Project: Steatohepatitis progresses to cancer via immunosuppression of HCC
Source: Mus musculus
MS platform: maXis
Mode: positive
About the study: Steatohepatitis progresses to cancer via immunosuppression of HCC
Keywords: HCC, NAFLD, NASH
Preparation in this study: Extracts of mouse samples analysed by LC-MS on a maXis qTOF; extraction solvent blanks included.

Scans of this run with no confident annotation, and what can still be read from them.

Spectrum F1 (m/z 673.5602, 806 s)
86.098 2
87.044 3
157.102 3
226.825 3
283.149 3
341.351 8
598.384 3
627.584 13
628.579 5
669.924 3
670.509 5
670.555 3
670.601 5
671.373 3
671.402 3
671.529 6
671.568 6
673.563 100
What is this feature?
Small ions: 87.044 C4H7O2+. Formula: undetermined. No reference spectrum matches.

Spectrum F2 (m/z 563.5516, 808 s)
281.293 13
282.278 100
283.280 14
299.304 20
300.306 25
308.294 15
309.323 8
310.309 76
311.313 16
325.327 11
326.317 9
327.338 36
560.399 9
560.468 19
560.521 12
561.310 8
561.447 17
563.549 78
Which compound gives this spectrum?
Best ion formula, uncertain: C36H71N2O2+.

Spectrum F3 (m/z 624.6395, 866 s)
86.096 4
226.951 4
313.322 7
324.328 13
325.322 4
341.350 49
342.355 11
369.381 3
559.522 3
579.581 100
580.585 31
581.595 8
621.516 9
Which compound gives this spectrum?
Likely inorganic or metal-containing ion.
